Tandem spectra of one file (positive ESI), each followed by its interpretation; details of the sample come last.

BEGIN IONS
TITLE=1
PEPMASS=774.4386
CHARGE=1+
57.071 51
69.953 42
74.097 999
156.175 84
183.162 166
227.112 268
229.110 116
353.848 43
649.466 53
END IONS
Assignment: Small ions: 156.175 C10H22N+, 74.097 C4H12N+. Observed at 674 s.

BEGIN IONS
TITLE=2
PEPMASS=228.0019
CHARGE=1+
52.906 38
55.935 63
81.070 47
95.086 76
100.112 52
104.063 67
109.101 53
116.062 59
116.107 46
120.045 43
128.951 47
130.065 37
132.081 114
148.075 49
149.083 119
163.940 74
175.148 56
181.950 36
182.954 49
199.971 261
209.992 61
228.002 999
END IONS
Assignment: Candidate ion formulas, none certain: C9H11BrNO+, score 0.90. If right, neutral C9H10BrNO, [M+H]+. Under C9H11BrNO+: fragments: 209.992 C9H9BrN+, 199.971 C7H7BrNO+, 148.075 C9H10NO+, 132.081 C9H10N+, 130.065 C9H8N+, 120.045 C7H6NO+, 95.086 C7H11+, 81.070 C6H9+. Mass differences fit H2O to 209.992, C2H4 to 199.971. Observed at 540 s.

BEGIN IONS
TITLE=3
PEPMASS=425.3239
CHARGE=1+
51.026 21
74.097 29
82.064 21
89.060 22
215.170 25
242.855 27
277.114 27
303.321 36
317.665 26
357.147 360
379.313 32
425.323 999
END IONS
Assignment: Small ions: 89.060 C4H9O2+, 74.097 C4H12N+. Observed at 690 s.

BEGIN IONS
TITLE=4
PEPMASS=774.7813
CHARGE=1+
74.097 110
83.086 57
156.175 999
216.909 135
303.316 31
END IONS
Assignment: Small ions: 156.175 C10H22N+, 83.086 C6H11+, 74.097 C4H12N+. Observed at 740 s.

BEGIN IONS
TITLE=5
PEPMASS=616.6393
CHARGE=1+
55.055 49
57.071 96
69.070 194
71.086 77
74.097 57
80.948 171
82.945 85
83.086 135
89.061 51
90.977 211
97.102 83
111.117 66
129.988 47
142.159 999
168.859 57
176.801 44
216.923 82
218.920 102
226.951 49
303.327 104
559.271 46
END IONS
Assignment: Tentative composition C42H82NO+. Observed at 758 s.
Peak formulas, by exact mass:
m/z 55.055 C4H7+
m/z 57.071 C4H9+
m/z 69.070 C5H9+
m/z 71.086 C5H11+
m/z 74.097 C4H12N+
m/z 83.086 C6H11+
m/z 97.102 C7H13+
m/z 111.117 C8H15+
m/z 142.159 C9H20N+

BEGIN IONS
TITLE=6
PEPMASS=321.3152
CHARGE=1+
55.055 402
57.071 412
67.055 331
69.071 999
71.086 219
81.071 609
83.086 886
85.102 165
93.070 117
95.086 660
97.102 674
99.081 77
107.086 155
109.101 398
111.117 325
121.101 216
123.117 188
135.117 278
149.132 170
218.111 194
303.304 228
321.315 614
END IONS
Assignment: C22H41O+; most likely C22H42O2 as [M+H-H2O]+. No structure assigned. Class: Fatty Acyls. Observed at 704 s.
Peak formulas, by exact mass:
m/z 55.055 C4H7+
m/z 57.071 C4H9+
m/z 67.055 C5H7+
m/z 69.071 C5H9+
m/z 71.086 C5H11+
m/z 81.071 C6H9+
m/z 83.086 C6H11+
m/z 85.102 C6H13+
m/z 93.070 C7H9+
m/z 95.086 C7H11+
m/z 97.102 C7H13+
m/z 99.081 C6H11O+
m/z 107.086 C8H11+
m/z 109.101 C8H13+
m/z 111.117 C8H15+
m/z 121.101 C9H13+
m/z 123.117 C9H15+ loss of C13H26O
m/z 135.117 C10H15+ loss of C12H26O
m/z 149.132 C11H17+ loss of C11H24O
m/z 321.315 C22H41O+ precursor

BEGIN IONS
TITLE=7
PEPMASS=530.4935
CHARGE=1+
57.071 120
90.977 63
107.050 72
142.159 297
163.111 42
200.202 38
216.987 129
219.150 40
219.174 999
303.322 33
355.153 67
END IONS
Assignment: Tentative composition C35H64NO2+. Class: Benzene and substituted derivatives. Observed at 830 s.
Peak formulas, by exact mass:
m/z 57.071 C4H9+
m/z 107.050 C7H7O+
m/z 142.159 C9H20N+
m/z 163.111 C11H15O+
m/z 219.174 C15H23O+

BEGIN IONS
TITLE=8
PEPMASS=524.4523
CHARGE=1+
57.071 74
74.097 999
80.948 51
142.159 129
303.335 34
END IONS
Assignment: Small ions: 142.159 C9H20N+, 74.097 C4H12N+. Observed at 630 s.

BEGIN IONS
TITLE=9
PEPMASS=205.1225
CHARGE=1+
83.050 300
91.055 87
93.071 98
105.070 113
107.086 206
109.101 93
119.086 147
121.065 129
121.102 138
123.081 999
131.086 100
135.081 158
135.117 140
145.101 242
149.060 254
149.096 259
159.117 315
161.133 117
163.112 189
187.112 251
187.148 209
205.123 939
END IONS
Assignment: The ion is C13H17O2+. This scan alone may not settle the call. Observed at 573 s.
Peak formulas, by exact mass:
m/z 83.050 C5H7O+ loss of C8H10O
m/z 91.055 C7H7+ loss of C6H10O2
m/z 93.071 C7H9+ loss of C6H8O2
m/z 105.070 C8H9+ loss of C5H8O2
m/z 107.086 C8H11+ loss of C5H6O2
m/z 109.101 C8H13+ loss of C5H4O2
m/z 119.086 C9H11+ loss of C4H6O2
m/z 121.065 C8H9O+ loss of C5H8O
m/z 121.102 C9H13+ loss of C4H4O2
m/z 123.081 C8H11O+ loss of C5H6O
m/z 131.086 C10H11+ loss of C3H6O2
m/z 135.081 C9H11O+ loss of C4H6O
m/z 135.117 C10H15+ loss of C3H2O2
m/z 145.101 C11H13+ loss of C2H4O2
m/z 149.060 C9H9O2+ loss of C4H8
m/z 149.096 C10H13O+ loss of C3H4O
m/z 159.117 C12H15+ loss of CH2O2
m/z 161.133 C12H17+ loss of CO2
m/z 163.112 C11H15O+ loss of C2H2O
m/z 187.112 C13H15O+ loss of H2O
m/z 205.123 C13H17O2+ precursor

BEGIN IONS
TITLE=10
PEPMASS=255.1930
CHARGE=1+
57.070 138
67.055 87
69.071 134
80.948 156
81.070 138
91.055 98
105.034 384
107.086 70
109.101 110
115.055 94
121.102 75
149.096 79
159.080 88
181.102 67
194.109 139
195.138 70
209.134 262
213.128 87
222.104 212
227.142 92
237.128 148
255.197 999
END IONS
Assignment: Tentative composition C15H27O3+. Observed at 573 s.

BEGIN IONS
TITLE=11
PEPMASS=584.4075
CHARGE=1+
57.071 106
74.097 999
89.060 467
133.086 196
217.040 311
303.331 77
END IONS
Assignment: Small ions: 133.086 C6H13O3+, 89.060 C4H9O2+, 74.097 C4H12N+. Observed at 667 s.

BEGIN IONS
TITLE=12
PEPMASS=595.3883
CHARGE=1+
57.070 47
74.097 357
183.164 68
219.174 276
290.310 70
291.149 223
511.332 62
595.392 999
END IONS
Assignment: Small ions: 74.097 C4H12N+, 57.070 C4H9+. Observed at 581 s.

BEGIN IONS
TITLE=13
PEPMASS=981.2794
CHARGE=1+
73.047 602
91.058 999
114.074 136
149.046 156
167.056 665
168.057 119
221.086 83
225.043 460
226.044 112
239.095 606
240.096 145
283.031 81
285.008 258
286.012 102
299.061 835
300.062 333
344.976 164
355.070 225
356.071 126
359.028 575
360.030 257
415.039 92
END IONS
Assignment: Reads as siloxane background ion. Observed at 763 s.

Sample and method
Source given for the study: environmental samples
MS platform: Q Exactive HF
Preparation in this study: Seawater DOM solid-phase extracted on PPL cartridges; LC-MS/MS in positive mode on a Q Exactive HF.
Material: seawater dissolved organic matter
Method: LC-MS/MS positive mode, Q Exactive HF
Extract: PPL solid-phase extraction
Setting: incubation experiment E1
Project: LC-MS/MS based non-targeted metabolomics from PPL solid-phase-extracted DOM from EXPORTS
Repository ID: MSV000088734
